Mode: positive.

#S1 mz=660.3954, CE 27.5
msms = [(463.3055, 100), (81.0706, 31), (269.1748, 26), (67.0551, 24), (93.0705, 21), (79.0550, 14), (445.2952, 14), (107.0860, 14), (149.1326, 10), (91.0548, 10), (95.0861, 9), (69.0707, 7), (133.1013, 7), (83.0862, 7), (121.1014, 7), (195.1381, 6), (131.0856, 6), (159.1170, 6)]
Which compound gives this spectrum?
Ion C33H58NO12+, likely [M+NH4]+ of C33H54O12; structure open.
Peaks: 67.0551 C5H7+; 69.0707 C5H9+; 79.0550 C6H7+; 81.0706 C6H9+; 83.0862 C6H11+; 91.0548 C7H7+; 93.0705 C7H9+; 95.0861 C7H11+; 107.0860 C8H11+; 121.1014 C9H13+; 131.0856 C10H11+; 133.1013 C10H13+; 149.1326 C11H17+; 159.1170 C12H15+; 195.1381 C12H19O2+; 269.1748 C15H25O4+; 463.3055 C27H43O6+ loss of C6H15NO6

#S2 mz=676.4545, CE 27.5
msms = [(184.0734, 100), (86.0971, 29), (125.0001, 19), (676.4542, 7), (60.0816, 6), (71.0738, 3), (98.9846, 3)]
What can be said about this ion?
Tentative composition C35H67NO9P+.
Peaks: 60.0816 C3H10N+; 86.0971 C5H12N+; 125.0001 C2H6O4P+; 184.0734 C5H15NO4P+; 676.4542 precursor

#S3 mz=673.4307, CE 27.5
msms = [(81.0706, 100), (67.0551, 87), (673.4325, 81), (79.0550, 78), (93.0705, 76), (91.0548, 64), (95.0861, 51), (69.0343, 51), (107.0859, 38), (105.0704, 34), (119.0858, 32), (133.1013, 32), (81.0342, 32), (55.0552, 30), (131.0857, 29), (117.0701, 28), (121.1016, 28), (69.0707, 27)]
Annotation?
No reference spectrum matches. No confident formula. By mass alone: 133.1013 C10H13+, 131.0857 C10H11+, 121.1016 C9H13+, 119.0858 C9H11+, 117.0701 C9H9+, 107.0859 C8H11+, 105.0704 C8H9+, 95.0861 C7H11+, 93.0705 C7H9+, 91.0548 C7H7+, 81.0706 C6H9+, 81.0342 C5H5O+, 79.0550 C6H7+.

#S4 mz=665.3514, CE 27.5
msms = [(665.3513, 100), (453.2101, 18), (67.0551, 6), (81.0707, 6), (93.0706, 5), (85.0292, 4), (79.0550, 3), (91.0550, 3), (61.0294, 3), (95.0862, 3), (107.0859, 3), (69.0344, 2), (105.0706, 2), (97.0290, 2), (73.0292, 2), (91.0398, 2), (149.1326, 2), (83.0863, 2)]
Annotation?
Ion C33H54NaO12+, likely [M+Na]+ of C33H54O12; structure open.
Peaks: 61.0294 C2H5O2+; 67.0551 C5H7+; 69.0344 C4H5O+; 73.0292 C3H5O2+; 79.0550 C6H7+; 81.0707 C6H9+; 83.0863 C6H11+; 85.0292 C4H5O2+; 91.0398 C3H7O3+; 91.0550 C7H7+; 93.0706 C7H9+; 95.0862 C7H11+; 97.0290 C5H5O2+; 105.0706 C8H9+; 107.0859 C8H11+; 149.1326 C11H17+; 453.2101 C21H34NaO9+; 665.3513 precursor

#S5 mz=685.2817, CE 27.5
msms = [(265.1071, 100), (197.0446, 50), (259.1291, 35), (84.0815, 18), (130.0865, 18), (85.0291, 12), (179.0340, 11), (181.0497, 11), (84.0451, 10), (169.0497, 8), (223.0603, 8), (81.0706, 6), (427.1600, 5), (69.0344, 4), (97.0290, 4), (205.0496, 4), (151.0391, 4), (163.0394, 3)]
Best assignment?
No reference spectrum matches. Candidate ion formulas, none certain: C31H45N2O15+, score 0.51. Under C31H45N2O15+: main product ions: 427.1600 C20H27O10+, 265.1071 C14H17O5+, 259.1291 C11H19N2O5+, 223.0603 C11H11O5+, 197.0446 C9H9O5+, 181.0497 C9H9O4+, 179.0340 C9H7O4+, 169.0497 C8H9O4+, 130.0865 C6H12NO2+, 85.0291 C4H5O2+, 84.0815 C5H10N+, 84.0451 C4H6NO+, 81.0706 C6H9+, 69.0344 C4H5O+.

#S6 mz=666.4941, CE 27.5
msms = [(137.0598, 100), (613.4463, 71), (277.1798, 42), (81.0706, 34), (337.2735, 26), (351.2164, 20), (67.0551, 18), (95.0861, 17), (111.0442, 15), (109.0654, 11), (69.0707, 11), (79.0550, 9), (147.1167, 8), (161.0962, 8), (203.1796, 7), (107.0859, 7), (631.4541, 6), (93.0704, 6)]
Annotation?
Ion C38H68NO8+, likely [M+NH4]+ of C38H64O8; structure open.
Peaks: 67.0551 C5H7+; 69.0707 C5H9+; 79.0550 C6H7+; 81.0706 C6H9+; 93.0704 C7H9+; 95.0861 C7H11+; 107.0859 C8H11+; 109.0654 C7H9O+; 111.0442 C6H7O2+; 137.0598 C8H9O2+; 147.1167 C11H15+; 161.0962 C11H13O+; 203.1796 C15H23+; 277.1798 C17H25O3+; 337.2735 C21H37O3+; 351.2164 C20H31O5+; 613.4463 C38H61O6+ loss of 2 H2O + NH3

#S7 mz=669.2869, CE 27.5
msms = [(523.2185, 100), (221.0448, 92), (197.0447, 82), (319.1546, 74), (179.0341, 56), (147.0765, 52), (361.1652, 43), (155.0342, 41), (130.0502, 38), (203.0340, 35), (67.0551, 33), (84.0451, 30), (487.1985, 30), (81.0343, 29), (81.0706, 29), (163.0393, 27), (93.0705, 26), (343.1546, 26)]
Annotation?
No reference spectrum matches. Candidate ion formulas, none certain: C31H45N2O14+, score 0.12. By mass alone: 155.0342 C7H7O4+, 147.0765 C5H11N2O3+, 130.0502 C5H8NO3+, 93.0705 C7H9+, 84.0451 C4H6NO+, 81.0706 C6H9+, 81.0343 C5H5O+.

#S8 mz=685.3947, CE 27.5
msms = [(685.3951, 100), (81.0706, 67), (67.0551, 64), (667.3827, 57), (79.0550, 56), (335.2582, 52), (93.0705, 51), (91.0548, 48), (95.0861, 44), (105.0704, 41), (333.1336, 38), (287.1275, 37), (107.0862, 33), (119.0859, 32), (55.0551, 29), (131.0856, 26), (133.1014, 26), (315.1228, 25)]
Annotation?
Tentative composition C39H57O10+.
Peaks: 55.0551 C4H7+; 67.0551 C5H7+; 79.0550 C6H7+; 81.0706 C6H9+; 91.0548 C7H7+; 93.0705 C7H9+; 95.0861 C7H11+; 105.0704 C8H9+; 107.0862 C8H11+; 119.0859 C9H11+; 131.0856 C10H11+; 133.1014 C10H13+; 287.1275 C17H19O4+; 315.1228 C18H19O5+; 333.1336 C18H21O6+; 335.2582 C21H35O3+; 667.3827 C39H55O9+ loss of H2O; 685.3951 precursor

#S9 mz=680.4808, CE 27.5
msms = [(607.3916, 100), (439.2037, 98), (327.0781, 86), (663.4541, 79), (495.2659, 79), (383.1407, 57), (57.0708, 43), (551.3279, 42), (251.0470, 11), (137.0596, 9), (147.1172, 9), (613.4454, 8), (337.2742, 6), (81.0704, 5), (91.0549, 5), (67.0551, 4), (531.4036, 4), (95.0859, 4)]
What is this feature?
Likely Tris(2,4-di-tert-butylphenyl)phosphate, CC(C)(C)c1ccc(OP(=O)(Oc2ccc(C(C)(C)C)cc2C(C)(C)C)Oc2ccc(C(C)(C)C)cc2C(C)(C)C)c(C(C)(C)C)c1 (C42H63O4P, [M+NH4]+). Class: Organic phosphoric acids and derivatives.
Peaks: 57.0708 C4H9+ (*C(C)(C)C); 67.0551 C5H7+; 81.0704 C6H9+; 91.0549 C7H7+; 147.1172 C11H15+; 251.0470 C12H12O4P+; 327.0781 C18H16O4P+; 383.1407 C22H24O4P+; 439.2037 C26H32O4P+; 495.2659 C30H40O4P+ loss of C12H27N; 551.3279 C34H48O4P+ loss of C8H19N; 607.3916 C38H56O4P+ loss of C4H11N; 663.4541 C42H64O4P+ loss of NH3
Structure candidates for C42H63O4P [M+NH4]+, most likely first: Tris(2,4-di-tert-butylphenyl)phosphate, CC(C)(C)c1ccc(OP(=O)(Oc2ccc(C(C)(C)C)cc2C(C)(C)C)Oc2ccc(C(C)(C)C)cc2C(C)(C)C)c(C(C)(C)C)c1 (0.70); something else (0.30)

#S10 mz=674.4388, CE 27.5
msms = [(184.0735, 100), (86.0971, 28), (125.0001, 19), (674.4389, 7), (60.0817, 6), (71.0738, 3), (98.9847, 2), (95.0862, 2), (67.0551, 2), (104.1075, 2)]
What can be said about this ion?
Tentative composition C35H65NO9P+. Class: Glycerophospholipids.
Peaks: 60.0817 C3H10N+; 86.0971 C5H12N+; 125.0001 C2H6O4P+; 184.0735 C5H15NO4P+; 674.4389 precursor

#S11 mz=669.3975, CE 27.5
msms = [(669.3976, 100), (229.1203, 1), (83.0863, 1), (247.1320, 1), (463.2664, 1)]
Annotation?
Tentative composition C37H58NaO9+.
Peaks: 83.0863 C6H11+; 229.1203 C13H18NaO2+; 247.1320 C13H20NaO3+; 463.2664 C24H40NaO7+; 669.3976 precursor
Structure candidates for C37H58O9 [M+Na]+, most likely first: CCC=CCC=CCC=CCCCCCCCC(=O)OCC1OC(OC(C)C=CC2(O)C(C)=CC(=O)CC2(C)C)C(O)C(O)C1O (0.12); CCCCCCCCC=CCCCCCCCC(=O)OC1C(C(=O)O)OC(OC(=O)C(C)c2ccc(CC(C)C)cc2)C(O)C1O (in silico) (0.08); something else (0.80)

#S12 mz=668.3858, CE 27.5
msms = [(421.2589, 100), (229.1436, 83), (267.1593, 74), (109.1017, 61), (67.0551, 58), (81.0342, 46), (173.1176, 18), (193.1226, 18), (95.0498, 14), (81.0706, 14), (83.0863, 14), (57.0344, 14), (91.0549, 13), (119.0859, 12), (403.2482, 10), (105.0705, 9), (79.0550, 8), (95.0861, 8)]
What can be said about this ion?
Ion C31H58NO14+, likely [M+NH4]+ of C31H54O14; structure open.
Peaks: 57.0344 C3H5O+; 67.0551 C5H7+; 79.0550 C6H7+; 81.0342 C5H5O+; 81.0706 C6H9+; 83.0863 C6H11+; 91.0549 C7H7+; 95.0498 C6H7O+; 95.0861 C7H11+; 105.0705 C8H9+; 109.1017 C8H13+; 119.0859 C9H11+; 173.1176 C9H17O3+; 193.1226 C12H17O2+; 229.1436 C12H21O4+; 267.1593 C15H23O4+

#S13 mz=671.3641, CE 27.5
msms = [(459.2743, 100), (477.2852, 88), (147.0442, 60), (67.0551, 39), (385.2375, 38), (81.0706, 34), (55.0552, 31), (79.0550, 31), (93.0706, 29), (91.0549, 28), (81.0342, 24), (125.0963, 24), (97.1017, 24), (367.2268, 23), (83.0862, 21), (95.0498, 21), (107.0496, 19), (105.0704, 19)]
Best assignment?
Ion C34H55O13+, likely [M+H]+ of C34H54O13; structure open.
Peaks: 55.0552 C4H7+; 67.0551 C5H7+; 79.0550 C6H7+; 81.0342 C5H5O+; 81.0706 C6H9+; 83.0862 C6H11+; 91.0549 C7H7+; 93.0706 C7H9+; 95.0498 C6H7O+; 97.1017 C7H13+; 105.0704 C8H9+; 107.0496 C7H7O+; 125.0963 C8H13O+; 147.0442 C9H7O2+; 367.2268 C24H31O3+; 385.2375 C24H33O4+; 459.2743 C27H39O6+; 477.2852 C27H41O7+ loss of C7H14O6

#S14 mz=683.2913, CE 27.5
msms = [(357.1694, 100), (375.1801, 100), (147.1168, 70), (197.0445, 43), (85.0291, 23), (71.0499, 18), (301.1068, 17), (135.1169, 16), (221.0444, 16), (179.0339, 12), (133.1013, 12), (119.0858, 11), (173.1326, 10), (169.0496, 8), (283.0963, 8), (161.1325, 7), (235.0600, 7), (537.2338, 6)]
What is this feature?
Tentative composition C33H47O15+.
Peaks: 71.0499 C4H7O+; 85.0291 C4H5O2+; 119.0858 C9H11+; 133.1013 C10H13+; 135.1169 C10H15+; 147.1168 C11H15+; 161.1325 C12H17+; 169.0496 C8H9O4+; 173.1326 C13H17+; 179.0339 C9H7O4+; 197.0445 C9H9O5+; 221.0444 C11H9O5+; 235.0600 C12H11O5+; 283.0963 C17H15O4+; 301.1068 C17H17O5+; 357.1694 C21H25O5+; 375.1801 C21H27O6+; 537.2338 C27H37O11+ loss of C6H10O4

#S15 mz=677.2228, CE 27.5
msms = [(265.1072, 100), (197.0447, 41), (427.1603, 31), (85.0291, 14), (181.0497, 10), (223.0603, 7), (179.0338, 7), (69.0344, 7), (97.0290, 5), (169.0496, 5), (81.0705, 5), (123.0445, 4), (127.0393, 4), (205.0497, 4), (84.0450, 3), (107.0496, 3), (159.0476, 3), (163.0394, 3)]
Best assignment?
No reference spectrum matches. Candidate ion formulas, none certain: C36H37O13+, score 0.70. Top candidate: [M+H]+ of C36H36O13. Under C36H37O13+: peaks explained: 427.1603 C20H27O10+, 265.1072 C14H17O5+, 223.0603 C11H11O5+, 197.0447 C9H9O5+, 181.0497 C9H9O4+, 179.0338 C9H7O4+, 169.0496 C8H9O4+, 127.0393 C6H7O3+, 123.0445 C7H7O2+, 97.0290 C5H5O2+, 85.0291 C4H5O2+, 81.0705 C6H9+, 69.0344 C4H5O+.

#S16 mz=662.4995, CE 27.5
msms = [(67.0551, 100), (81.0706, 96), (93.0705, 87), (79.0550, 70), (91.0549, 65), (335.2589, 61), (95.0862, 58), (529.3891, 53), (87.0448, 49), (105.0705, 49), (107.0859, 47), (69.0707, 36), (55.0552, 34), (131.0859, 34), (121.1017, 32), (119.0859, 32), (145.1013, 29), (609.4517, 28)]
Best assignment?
Tentative composition C39H68NO7+.
Peaks: 55.0552 C4H7+; 67.0551 C5H7+; 69.0707 C5H9+; 79.0550 C6H7+; 81.0706 C6H9+; 87.0448 C4H7O2+; 91.0549 C7H7+; 93.0705 C7H9+; 95.0862 C7H11+; 105.0705 C8H9+; 107.0859 C8H11+; 119.0859 C9H11+; 121.1017 C9H13+; 131.0859 C10H11+; 145.1013 C11H13+; 335.2589 C21H35O3+; 529.3891 C33H53O5+ loss of C6H15NO2; 609.4517 C39H61O5+ loss of 2 H2O + NH3

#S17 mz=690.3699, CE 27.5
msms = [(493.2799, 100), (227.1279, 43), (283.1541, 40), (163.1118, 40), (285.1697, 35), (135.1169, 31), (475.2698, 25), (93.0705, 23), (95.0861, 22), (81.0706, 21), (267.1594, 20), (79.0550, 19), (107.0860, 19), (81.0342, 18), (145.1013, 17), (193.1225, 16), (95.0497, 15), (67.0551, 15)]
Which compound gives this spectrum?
Tentatively the lipid MGDG 24:5;O4 (C33H52O14, [M+NH4]+).
Peaks: 67.0551 C5H7+; 79.0550 C6H7+; 81.0342 C5H5O+; 81.0706 C6H9+; 93.0705 C7H9+; 95.0497 C6H7O+; 95.0861 C7H11+; 107.0860 C8H11+; 135.1169 C10H15+; 145.1013 C11H13+; 163.1118 C11H15O+; 193.1225 C12H17O2+; 227.1279 C12H19O4+; 267.1594 C15H23O4+; 283.1541 C15H23O5+; 285.1697 C15H25O5+; 493.2799 C27H41O8+ loss of C6H15NO6

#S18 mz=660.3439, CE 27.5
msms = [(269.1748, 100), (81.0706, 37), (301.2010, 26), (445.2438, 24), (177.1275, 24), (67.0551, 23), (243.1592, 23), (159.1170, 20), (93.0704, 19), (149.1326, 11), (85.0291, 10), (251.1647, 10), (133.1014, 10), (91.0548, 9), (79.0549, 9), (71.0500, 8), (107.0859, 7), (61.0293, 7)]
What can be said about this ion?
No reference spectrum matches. Candidate ion formulas, none certain: C28H54NO16+, score 0.45. By mass alone: 159.1170 C12H15+, 149.1326 C11H17+, 133.1014 C10H13+, 107.0859 C8H11+, 93.0704 C7H9+, 91.0548 C7H7+, 85.0291 C4H5O2+, 81.0706 C6H9+, 79.0549 C6H7+.

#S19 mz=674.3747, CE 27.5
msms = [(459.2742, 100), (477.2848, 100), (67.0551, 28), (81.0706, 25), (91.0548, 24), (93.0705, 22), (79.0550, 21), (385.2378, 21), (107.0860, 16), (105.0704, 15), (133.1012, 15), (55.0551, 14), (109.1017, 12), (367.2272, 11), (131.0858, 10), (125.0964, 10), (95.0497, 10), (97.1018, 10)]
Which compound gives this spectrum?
Ion C33H56NO13+, likely [M+NH4]+ of C33H52O13; structure open.
Peaks: 55.0551 C4H7+; 67.0551 C5H7+; 79.0550 C6H7+; 81.0706 C6H9+; 91.0548 C7H7+; 93.0705 C7H9+; 95.0497 C6H7O+; 97.1018 C7H13+; 105.0704 C8H9+; 107.0860 C8H11+; 109.1017 C8H13+; 125.0964 C8H13O+; 131.0858 C10H11+; 133.1012 C10H13+; 367.2272 C24H31O3+; 477.2848 C27H41O7+ loss of C6H15NO6

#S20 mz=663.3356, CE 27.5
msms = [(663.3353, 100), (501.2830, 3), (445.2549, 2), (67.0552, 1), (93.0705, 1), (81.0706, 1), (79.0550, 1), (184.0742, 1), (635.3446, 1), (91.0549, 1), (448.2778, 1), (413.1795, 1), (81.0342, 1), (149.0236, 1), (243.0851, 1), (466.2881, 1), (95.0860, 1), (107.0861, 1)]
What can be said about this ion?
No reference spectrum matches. No confident formula. Mass differences fit C6H10O5 to 501.2830. By mass alone: 107.0861 C8H11+, 95.0860 C7H11+, 93.0705 C7H9+, 91.0549 C7H7+, 81.0706 C6H9+, 81.0342 C5H5O+, 79.0550 C6H7+.

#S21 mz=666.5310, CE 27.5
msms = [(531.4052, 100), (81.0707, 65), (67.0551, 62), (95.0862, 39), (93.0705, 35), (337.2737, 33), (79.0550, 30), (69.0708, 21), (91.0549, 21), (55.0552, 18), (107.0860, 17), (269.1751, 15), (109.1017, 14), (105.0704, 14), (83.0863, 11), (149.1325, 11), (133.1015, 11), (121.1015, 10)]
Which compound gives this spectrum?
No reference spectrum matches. No confident formula. By mass alone: 149.1325 C11H17+, 133.1015 C10H13+, 121.1015 C9H13+, 109.1017 C8H13+, 107.0860 C8H11+, 105.0704 C8H9+, 95.0862 C7H11+, 93.0705 C7H9+, 91.0549 C7H7+, 83.0863 C6H11+, 81.0707 C6H9+, 79.0550 C6H7+.

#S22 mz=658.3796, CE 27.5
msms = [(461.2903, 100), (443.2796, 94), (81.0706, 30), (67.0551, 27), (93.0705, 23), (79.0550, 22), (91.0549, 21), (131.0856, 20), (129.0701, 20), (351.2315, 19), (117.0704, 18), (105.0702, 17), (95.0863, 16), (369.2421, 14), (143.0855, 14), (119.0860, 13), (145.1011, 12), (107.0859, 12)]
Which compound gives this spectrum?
Tentative composition C33H56NO12+.
Peaks: 67.0551 C5H7+; 79.0550 C6H7+; 81.0706 C6H9+; 91.0549 C7H7+; 93.0705 C7H9+; 95.0863 C7H11+; 105.0702 C8H9+; 107.0859 C8H11+; 117.0704 C9H9+; 119.0860 C9H11+; 129.0701 C10H9+; 131.0856 C10H11+; 143.0855 C11H11+; 145.1011 C11H13+; 351.2315 C24H31O2+; 461.2903 C27H41O6+ loss of C6H15NO6

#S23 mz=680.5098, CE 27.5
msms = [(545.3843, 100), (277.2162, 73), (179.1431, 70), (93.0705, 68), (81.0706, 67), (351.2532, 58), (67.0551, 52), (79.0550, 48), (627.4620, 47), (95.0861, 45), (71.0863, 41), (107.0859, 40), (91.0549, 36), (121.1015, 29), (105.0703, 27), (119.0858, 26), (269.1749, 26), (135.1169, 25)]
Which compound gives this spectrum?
Tentative composition C39H70NO8+.
Peaks: 67.0551 C5H7+; 71.0863 C5H11+; 79.0550 C6H7+; 81.0706 C6H9+; 91.0549 C7H7+; 93.0705 C7H9+; 95.0861 C7H11+; 105.0703 C8H9+; 107.0859 C8H11+; 119.0858 C9H11+; 121.1015 C9H13+; 135.1169 C10H15+; 179.1431 C12H19O+; 269.1749 C15H25O4+; 277.2162 C18H29O2+; 351.2532 C21H35O4+; 627.4620 C39H63O6+ loss of 2 H2O + NH3

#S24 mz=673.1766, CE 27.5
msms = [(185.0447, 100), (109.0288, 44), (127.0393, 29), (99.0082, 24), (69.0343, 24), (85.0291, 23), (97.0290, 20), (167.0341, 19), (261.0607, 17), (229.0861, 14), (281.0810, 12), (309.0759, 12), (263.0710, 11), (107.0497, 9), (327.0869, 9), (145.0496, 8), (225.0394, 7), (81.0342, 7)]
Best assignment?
Tentative composition C32H33O16+.
Peaks: 69.0343 C4H5O+; 81.0342 C5H5O+; 85.0291 C4H5O2+; 97.0290 C5H5O2+; 99.0082 C4H3O3+; 107.0497 C7H7O+; 109.0288 C6H5O2+; 127.0393 C6H7O3+; 145.0496 C6H9O4+; 167.0341 C8H7O4+; 185.0447 C8H9O5+; 225.0394 C10H9O6+; 229.0861 C14H13O3+; 261.0607 C10H13O8+; 263.0710 C17H11O3+; 281.0810 C17H13O4+; 309.0759 C18H13O5+; 327.0869 C18H15O6+

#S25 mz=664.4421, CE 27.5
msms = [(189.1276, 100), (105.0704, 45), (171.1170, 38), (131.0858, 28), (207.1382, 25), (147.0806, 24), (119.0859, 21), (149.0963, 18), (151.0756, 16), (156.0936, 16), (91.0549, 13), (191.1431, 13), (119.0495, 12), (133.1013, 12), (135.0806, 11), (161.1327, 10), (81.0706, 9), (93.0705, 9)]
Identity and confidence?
Ion C37H62NO9+, likely [M+NH4]+ of C37H58O9; structure open.
Peaks: 81.0706 C6H9+; 91.0549 C7H7+; 93.0705 C7H9+; 105.0704 C8H9+; 119.0495 C8H7O+; 119.0859 C9H11+; 131.0858 C10H11+; 133.1013 C10H13+; 135.0806 C9H11O+; 147.0806 C10H11O+; 149.0963 C10H13O+; 151.0756 C9H11O2+; 156.0936 C12H12+•; 161.1327 C12H17+; 171.1170 C13H15+; 189.1276 C13H17O+; 191.1431 C13H19O+; 207.1382 C13H19O2+

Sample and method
Species named by the depositors: Pleuropterus multiflorus
Instrument: Q Exactive
Title: Reference metabolome of Pleuropterus multiflorus, several tissues, redundant spectra removed
